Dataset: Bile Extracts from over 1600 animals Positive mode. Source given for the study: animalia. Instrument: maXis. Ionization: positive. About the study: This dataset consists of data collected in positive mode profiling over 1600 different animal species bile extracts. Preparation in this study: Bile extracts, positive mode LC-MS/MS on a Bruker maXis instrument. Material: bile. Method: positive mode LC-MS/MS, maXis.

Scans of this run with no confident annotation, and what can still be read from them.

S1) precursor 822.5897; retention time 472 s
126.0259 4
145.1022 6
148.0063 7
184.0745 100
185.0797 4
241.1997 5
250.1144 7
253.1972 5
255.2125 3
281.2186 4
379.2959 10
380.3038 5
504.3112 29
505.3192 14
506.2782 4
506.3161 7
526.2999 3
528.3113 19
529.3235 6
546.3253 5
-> Tentative composition C47H85NO8P+. A better scan would help confirm this.

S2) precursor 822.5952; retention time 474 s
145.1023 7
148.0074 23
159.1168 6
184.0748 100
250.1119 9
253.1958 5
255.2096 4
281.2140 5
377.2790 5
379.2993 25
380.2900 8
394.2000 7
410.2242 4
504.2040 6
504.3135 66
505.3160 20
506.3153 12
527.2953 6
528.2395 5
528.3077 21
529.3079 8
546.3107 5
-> Tentative composition C47H85NO8P+. A better scan would help confirm this.

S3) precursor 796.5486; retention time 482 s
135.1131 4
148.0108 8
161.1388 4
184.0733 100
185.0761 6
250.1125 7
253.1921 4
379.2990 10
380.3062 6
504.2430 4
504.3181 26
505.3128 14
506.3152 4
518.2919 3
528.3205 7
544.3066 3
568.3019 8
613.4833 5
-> Assigned ions: 568.3019 C29H47NO8P+, 184.0733 C5H15NO4P+. C44H79NO9P+; most likely C44H78NO9P as [M+H]+. No structure assigned.

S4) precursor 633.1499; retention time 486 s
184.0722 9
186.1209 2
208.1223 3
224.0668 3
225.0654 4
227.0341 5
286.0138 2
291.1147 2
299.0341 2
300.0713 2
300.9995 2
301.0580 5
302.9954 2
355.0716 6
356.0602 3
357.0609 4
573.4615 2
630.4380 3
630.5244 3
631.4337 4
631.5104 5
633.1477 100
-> Likely siloxane background ion. A better scan would help confirm this.

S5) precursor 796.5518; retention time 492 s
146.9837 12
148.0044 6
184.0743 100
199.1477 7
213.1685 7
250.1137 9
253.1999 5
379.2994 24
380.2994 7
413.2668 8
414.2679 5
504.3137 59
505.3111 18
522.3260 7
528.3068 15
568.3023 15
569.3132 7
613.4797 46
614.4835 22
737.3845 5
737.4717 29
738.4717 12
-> Main product ions: 737.4717 C41H70O9P+, 568.3023 C29H47NO8P+, 528.3068 C27H47NO7P+, 146.9837 C4H4O4P+. Tentative composition C44H79NO9P+.

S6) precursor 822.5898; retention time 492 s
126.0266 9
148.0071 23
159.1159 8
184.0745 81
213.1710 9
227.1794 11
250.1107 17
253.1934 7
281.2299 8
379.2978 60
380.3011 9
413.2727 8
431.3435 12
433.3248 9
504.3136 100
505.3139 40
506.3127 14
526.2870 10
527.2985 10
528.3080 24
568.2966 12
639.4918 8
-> Tentative composition C47H85NO8P+.

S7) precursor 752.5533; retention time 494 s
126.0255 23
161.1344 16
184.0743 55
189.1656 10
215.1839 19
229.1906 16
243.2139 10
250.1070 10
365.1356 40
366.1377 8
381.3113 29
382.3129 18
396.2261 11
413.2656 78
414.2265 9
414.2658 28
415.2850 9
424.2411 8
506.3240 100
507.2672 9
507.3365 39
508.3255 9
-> Tentative composition C43H79NO7P+. A better scan would help confirm this.

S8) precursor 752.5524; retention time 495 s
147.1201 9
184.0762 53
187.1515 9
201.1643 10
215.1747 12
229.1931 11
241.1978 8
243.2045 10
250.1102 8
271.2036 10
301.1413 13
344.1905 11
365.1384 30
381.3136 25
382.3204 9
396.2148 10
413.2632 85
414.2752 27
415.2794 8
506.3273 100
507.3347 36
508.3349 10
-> Tentative composition C43H79NO7P+. A better scan would help confirm this.

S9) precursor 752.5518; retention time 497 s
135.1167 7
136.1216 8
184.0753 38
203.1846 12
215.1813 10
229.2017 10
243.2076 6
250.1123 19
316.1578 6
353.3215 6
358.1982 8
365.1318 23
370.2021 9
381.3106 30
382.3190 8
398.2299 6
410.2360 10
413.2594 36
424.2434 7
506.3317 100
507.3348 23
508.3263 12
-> Tentative composition C43H79NO7P+. A better scan would help confirm this.

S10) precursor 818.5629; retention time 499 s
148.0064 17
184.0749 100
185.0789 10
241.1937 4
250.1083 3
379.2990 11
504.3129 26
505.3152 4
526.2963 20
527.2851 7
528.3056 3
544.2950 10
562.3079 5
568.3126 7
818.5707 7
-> Composition C45H82NNaO8P+; not identified further. A better scan would help confirm this.

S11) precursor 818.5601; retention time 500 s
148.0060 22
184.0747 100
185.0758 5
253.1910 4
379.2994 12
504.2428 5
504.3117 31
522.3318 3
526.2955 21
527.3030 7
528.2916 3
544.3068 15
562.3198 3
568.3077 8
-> Tentative composition C45H82NNaO8P+. Class: Glycerophospholipids. A better scan would help confirm this.

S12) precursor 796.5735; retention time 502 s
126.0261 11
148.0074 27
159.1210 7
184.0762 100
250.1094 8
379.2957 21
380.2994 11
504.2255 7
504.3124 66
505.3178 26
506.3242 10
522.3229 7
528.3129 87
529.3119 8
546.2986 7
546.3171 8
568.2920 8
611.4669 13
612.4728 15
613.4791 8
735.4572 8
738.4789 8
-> Tentative composition C45H83NO8P+.

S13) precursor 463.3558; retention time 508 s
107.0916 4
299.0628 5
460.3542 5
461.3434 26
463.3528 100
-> Tentative composition C30H48NaO2+. This ion alone may not settle the call.

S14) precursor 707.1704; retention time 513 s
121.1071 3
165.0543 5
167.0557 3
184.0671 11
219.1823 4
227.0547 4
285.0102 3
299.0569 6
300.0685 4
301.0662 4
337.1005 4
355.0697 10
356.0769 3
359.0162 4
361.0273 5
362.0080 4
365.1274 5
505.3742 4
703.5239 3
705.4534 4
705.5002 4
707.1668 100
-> Likely siloxane background ion. A better scan would help confirm this.

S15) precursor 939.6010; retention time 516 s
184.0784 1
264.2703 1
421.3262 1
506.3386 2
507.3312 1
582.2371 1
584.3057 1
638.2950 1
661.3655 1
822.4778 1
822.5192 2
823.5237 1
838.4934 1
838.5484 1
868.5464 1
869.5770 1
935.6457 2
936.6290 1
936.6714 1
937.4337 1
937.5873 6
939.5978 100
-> Tentative composition C51H88O13P+. A better scan would help confirm this.

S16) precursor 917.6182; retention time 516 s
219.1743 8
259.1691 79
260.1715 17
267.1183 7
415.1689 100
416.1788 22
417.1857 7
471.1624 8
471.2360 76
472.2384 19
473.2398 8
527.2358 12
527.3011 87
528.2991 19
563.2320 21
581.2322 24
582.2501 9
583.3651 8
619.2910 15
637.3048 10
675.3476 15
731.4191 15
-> Main product ions: 675.3476 C40H51O9+, 581.2322 C32H37O10+, 563.2320 C32H35O9+, 527.3011 C31H43O7+, 415.1689 C30H23O2+, 259.1691 C17H23O2+. [M+H]+ of C56H84O10, probably CC(C)(C)c1cc(CCC(=O)OCC(CO)(COC(=O)CCc2cc(C(C)(C)C)c(O)c(C(C)(C)C)c2)COC(=O)CCc2cc(C(C)(C)C)c(O)c(C(C)(C)C)c2)cc(C(C)(C)C)c1O.
Structure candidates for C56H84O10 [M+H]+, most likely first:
- CC(C)(C)c1cc(CCC(=O)OCC(CO)(COC(=O)CCc2cc(C(C)(C)C)c(O)c(C(C)(C)C)c2)COC(=O)CCc2cc(C(C)(C)C)c(O)c(C(C)(C)C)c2)cc(C(C)(C)C)c1O: 0.71
- not listed: 0.29

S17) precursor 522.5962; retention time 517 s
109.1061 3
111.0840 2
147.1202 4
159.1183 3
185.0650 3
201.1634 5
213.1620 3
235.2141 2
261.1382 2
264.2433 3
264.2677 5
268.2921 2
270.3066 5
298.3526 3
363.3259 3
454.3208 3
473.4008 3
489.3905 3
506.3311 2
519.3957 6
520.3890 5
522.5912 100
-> Tentative composition C36H76N+. A better scan would help confirm this.

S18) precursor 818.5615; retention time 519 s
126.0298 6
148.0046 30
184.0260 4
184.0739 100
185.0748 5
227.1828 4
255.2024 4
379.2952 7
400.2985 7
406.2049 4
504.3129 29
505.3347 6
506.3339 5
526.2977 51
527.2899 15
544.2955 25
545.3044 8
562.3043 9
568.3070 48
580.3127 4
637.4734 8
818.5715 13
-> Tentative composition C45H82NNaO8P+. A better scan would help confirm this.

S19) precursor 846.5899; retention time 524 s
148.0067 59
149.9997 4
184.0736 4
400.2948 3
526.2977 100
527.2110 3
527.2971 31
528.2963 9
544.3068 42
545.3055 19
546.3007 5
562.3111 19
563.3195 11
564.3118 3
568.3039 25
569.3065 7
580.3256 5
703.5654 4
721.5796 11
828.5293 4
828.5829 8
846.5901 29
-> Tentative composition C47H86NNaO8P+.

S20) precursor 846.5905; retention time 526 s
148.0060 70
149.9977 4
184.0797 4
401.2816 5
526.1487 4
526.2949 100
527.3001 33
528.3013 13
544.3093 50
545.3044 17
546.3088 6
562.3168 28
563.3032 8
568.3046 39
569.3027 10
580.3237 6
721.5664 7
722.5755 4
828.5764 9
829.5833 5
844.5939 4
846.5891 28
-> Tentative composition C47H86NNaO8P+.

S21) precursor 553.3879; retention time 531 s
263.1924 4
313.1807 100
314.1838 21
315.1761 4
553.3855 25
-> C30H58NaO5S+; most likely C30H58O5S as [M+Na]+. No structure assigned.
Structure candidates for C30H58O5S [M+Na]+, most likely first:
- Didodecyl 3,3'-sulphinylbispropionate, CCCCCCCCCCCCOC(=O)CC[S+]([O-])CCC(=O)OCCCCCCCCCCCC: 0.37
- not listed: 0.63

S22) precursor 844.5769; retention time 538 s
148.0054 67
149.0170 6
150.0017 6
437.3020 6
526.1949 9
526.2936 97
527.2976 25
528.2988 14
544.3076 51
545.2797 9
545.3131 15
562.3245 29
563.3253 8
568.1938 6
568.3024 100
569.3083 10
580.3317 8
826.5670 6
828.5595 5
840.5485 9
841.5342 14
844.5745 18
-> Tentative composition C47H84NNaO8P+.
